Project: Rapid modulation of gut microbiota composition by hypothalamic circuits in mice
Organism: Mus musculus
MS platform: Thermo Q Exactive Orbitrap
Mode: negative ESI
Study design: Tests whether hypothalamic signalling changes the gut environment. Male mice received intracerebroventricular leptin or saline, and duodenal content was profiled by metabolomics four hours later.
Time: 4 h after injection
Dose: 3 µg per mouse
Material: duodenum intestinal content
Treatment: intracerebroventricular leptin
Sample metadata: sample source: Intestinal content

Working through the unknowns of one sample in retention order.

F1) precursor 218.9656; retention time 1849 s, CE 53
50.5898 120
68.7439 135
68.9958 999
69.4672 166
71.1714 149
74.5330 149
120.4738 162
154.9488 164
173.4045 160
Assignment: Ion formula probably C3H2ClF6O2-. A better scan would help confirm this. Some main peaks are unassigned, so the spectrum may be mixed.

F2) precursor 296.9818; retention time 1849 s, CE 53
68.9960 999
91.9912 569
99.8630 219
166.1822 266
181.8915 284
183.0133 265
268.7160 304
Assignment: Ion formula probably C5H4F6NaO6-. Another ion of the same compound would help confirm this. Estimated probability 0.74.

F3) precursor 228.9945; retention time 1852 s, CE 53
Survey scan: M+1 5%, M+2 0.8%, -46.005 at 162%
68.9958 999 CF3-
112.9872 295
182.9897 78 C3HF6O2- (CH2O2 lost)
Assignment: Ion formula probably C4H3F6O4-. Estimated probability 0.84.

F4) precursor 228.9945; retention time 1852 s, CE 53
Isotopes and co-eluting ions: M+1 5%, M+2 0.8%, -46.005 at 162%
68.9959 999 CF3-
69.9992 325
91.9910 56
112.9872 181
113.9903 200
183.9923 49
Assignment: Composition C4H3F6O4-; not identified further. Likely class: Organooxygen compounds. A better scan would help confirm this. Estimated probability 0.97.

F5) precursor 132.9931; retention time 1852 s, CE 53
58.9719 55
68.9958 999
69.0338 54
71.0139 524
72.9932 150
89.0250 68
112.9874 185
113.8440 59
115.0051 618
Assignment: By mass alone: 71.0139 C3H3O2-. No confident formula. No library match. The spectrum may be mixed.

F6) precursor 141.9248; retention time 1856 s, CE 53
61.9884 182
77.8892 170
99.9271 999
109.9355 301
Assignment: Likely inorganic or metal-containing ion. A better scan would help confirm this. Estimated probability 0.78.

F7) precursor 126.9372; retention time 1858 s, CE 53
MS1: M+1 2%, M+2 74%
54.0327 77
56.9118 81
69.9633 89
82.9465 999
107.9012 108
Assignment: Likely inorganic or metal-containing ion. Estimated probability 0.65.

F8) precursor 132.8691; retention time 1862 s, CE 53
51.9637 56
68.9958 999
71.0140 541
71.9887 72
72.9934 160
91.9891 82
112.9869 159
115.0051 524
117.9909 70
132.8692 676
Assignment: No confident formula. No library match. The spectrum may be mixed.

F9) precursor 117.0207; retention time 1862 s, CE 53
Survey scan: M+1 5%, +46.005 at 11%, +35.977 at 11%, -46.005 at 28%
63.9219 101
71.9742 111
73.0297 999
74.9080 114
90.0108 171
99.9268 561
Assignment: Losses from the precursor: HCN to 90.0108. By mass alone: 73.0297 C3H5O2-. No confident formula. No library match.

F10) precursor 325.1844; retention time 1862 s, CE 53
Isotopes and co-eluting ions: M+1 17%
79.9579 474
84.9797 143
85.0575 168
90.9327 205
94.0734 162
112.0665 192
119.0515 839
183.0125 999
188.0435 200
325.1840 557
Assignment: Composition C18H29O3S-; not identified further. A better scan would help confirm this.

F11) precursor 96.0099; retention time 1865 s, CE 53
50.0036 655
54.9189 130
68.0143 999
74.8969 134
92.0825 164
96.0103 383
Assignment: Losses from the precursor: CO to 68.0143, CH2O2 to 50.0036. By mass alone: 68.0143 C3H2NO-. No confident formula. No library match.

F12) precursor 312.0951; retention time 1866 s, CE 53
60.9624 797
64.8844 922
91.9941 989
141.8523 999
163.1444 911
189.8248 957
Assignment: Ion formula probably C11H14N5O6-. A better scan would help confirm this. Some main peaks are unassigned, so the spectrum may be mixed.

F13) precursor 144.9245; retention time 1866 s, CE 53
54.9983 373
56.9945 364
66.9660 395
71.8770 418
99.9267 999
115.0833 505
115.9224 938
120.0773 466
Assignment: Likely inorganic or metal-containing ion. A better scan would help confirm this. Estimated probability 0.78. The spectrum may be mixed.

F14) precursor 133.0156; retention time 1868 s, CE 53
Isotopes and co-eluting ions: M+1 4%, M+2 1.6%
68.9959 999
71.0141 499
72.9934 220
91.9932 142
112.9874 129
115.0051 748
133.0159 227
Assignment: Ion formula probably C5HN4O-. A better scan would help confirm this. Some main peaks are unassigned, so the spectrum may be mixed.

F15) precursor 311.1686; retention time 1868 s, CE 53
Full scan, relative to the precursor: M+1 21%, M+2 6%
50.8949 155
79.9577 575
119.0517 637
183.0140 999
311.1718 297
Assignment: Composition C17H27O3S-; not identified further. A better scan would help confirm this.

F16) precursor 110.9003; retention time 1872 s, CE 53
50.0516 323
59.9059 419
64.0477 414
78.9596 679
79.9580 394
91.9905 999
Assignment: Likely inorganic or metal-containing ion. A better scan would help confirm this. Estimated probability 0.78. The spectrum may be mixed.

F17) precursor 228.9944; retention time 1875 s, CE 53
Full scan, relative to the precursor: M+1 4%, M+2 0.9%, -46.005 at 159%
68.9959 999 CF3-
112.9872 272
182.9896 77 C3HF6O2- (CH2O2 lost)
Assignment: Ion formula probably C4H3F6O4-. Estimated probability 0.84.

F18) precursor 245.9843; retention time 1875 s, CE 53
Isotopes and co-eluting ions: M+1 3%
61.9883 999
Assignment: Candidate ion formulas, none certain: C4H9NO7PS- (64% of fragment height). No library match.

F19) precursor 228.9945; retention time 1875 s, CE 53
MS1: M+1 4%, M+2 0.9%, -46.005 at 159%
68.9959 999 CF3-
69.9993 339
91.9902 53
112.9871 173
113.9904 156
176.1124 44
183.9931 61
Assignment: Composition C4H3F6O4-; not identified further. Likely class: Organooxygen compounds. A better scan would help confirm this. Estimated probability 0.97.

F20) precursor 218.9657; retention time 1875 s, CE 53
61.9883 163
68.9959 999 CF3-
93.9714 144
112.9870 171
Assignment: Ion formula probably C3H2ClF6O2-. A better scan would help confirm this. Estimated probability 0.83.

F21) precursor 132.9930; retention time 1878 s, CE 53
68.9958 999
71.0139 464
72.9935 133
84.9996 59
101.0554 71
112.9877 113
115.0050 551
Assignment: By mass alone: 71.0139 C3H3O2-. No confident formula. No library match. The spectrum may be mixed.

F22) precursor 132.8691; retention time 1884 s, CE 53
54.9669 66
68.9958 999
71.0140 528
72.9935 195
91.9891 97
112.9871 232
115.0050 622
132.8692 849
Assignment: No confident formula. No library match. The spectrum may be mixed.

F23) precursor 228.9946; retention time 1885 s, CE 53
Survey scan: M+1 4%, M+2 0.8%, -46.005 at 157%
50.5352 93
65.1604 96
68.9958 999 CF3-
71.0392 98
77.7224 105
91.9897 169
103.6346 145
196.5694 155
209.6186 127
Assignment: Composition C4H3F6O4-; not identified further. Likely class: Organooxygen compounds. A better scan would help confirm this. Estimated probability 0.96.

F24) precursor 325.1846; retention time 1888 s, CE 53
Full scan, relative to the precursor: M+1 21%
75.1061 224
79.9579 869
101.0538 218
119.0516 935
127.9819 198
183.0127 999 C8H7O3S-
325.1848 591 precursor
Assignment: C18H29O3S-; most likely C18H30O3S as [M-H]-. No structure assigned. A better scan would help confirm this. Estimated probability 0.72.
Structure candidates for C18H30O3S [M-H]-, most likely first: 4-dodecan-3-ylbenzenesulfonic acid, CCCCCCCCCC(CC)c1ccc(S(=O)(=O)O)cc1, p=0.06 | 4-dodecan-5-ylbenzenesulfonic acid, CCCCCCCC(CCCC)c1ccc(S(=O)(=O)O)cc1, p=0.03 | 4-dodecan-2-ylbenzenesulfonic acid, CCCCCCCCCCC(C)c1ccc(S(=O)(=O)O)cc1, p=0.03 | 4-dodecan-4-ylbenzenesulfonic acid, CCCCCCCCC(CCC)c1ccc(S(=O)(=O)O)cc1, p=0.03 | 4-dodecan-6-ylbenzenesulfonic acid, CCCCCCC(CCCCC)c1ccc(S(=O)(=O)O)cc1, p=0.03 | something else, p=0.82

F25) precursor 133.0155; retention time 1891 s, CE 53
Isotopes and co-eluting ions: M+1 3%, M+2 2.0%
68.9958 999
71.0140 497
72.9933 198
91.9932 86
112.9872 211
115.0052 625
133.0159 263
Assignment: Ion formula probably C5HN4O-. A better scan would help confirm this. Some main peaks are unassigned, so the spectrum may be mixed.

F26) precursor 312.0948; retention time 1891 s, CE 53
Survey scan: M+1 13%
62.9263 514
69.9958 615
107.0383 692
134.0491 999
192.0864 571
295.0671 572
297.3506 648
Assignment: Ion formula probably C11H14N5O6-.

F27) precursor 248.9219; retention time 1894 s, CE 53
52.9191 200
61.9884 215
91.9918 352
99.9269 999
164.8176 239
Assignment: Likely inorganic or metal-containing ion. Estimated probability 0.65.

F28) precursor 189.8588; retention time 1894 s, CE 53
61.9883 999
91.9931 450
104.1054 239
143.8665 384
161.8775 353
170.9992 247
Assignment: Likely inorganic or metal-containing ion. A better scan would help confirm this. Estimated probability 0.78.

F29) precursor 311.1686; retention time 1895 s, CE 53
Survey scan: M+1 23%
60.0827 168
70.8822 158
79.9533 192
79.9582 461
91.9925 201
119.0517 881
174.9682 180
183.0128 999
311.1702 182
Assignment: C17H27O3S-; most likely C17H28O3S as [M-H]-. No structure assigned.
